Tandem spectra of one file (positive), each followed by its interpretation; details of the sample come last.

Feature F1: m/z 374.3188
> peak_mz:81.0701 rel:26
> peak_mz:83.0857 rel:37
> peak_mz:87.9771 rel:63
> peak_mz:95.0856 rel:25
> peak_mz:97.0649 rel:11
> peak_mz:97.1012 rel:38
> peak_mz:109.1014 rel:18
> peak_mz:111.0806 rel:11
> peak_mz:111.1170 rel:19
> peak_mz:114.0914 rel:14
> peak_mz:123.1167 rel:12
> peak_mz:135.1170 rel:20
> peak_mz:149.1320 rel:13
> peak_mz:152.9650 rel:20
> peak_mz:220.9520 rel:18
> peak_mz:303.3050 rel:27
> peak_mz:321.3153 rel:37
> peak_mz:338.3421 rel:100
Mass differences fit HCl to 338.3421. Small ions: 149.1320 C11H17+, 135.1170 C10H15+, 123.1167 C9H15+, 114.0914 C6H12NO+, 111.1170 C8H15+, 111.0806 C7H11O+, 109.1014 C8H13+, 97.1012 C7H13+, 97.0649 C6H9O+, 95.0856 C7H11+, 83.0857 C6H11+, 81.0701 C6H9+. No confident formula. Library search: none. Eluted at 12.3 min.

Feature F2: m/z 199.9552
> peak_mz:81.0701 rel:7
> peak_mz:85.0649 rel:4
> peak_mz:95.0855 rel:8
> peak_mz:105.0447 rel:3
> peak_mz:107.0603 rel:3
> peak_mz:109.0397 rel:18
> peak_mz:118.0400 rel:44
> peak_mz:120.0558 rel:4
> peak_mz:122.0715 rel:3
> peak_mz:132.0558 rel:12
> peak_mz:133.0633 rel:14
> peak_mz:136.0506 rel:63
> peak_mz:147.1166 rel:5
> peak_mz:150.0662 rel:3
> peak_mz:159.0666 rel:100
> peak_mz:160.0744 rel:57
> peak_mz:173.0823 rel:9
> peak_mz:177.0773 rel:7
No confident formula. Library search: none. Eluted at 11.8 min.

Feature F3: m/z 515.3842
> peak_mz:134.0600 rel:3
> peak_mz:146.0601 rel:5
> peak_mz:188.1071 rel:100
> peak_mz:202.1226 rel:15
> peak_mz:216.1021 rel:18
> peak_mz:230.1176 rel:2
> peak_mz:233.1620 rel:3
Best ion formula, uncertain: C31H51N2O4+. Eluted at 11.9 min.
Peaks:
- 146.0601 C9H8NO+
- 188.1071 C12H14NO+
- 202.1226 C13H16NO+
- 216.1021 C13H14NO2+

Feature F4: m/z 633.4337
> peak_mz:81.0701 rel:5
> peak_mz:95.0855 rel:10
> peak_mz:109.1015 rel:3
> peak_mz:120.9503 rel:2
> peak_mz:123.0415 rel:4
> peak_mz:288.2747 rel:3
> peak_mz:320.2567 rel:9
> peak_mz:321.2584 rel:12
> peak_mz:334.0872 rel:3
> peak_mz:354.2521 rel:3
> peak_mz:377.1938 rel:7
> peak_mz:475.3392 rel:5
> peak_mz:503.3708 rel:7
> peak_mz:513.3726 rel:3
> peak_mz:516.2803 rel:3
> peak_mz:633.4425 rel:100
Small ions: 109.1015 C8H13+, 95.0855 C7H11+, 81.0701 C6H9+. Candidate ion formulas, none certain: C35H62NaO8+ (80% of fragment height). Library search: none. Eluted at 12.2 min.

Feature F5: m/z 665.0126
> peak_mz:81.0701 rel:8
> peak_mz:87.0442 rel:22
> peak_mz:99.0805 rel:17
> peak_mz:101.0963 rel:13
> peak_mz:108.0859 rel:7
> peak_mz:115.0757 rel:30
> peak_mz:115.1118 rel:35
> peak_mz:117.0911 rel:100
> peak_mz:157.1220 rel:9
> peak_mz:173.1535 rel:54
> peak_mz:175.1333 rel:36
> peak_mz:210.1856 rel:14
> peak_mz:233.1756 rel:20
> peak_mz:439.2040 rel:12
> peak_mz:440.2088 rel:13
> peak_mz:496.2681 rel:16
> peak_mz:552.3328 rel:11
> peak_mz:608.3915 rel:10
Small ions: 117.0911 C6H13O2+, 115.1118 C7H15O+, 115.0757 C6H11O2+, 101.0963 C6H13O+, 99.0805 C6H11O+, 87.0442 C4H7O2+, 81.0701 C6H9+. No confident formula. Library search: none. Eluted at 11.9 min.

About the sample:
Source given for the study: environmental samples
Acquired on: Q Exactive
Study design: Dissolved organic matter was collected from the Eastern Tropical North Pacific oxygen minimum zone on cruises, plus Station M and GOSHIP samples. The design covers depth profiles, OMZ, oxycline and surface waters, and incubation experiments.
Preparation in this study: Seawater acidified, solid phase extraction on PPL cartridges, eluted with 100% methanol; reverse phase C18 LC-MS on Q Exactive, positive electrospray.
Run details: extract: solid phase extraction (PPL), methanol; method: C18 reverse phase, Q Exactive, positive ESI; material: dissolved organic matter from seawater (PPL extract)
Dataset: Lab ETNP 2017 and 2018
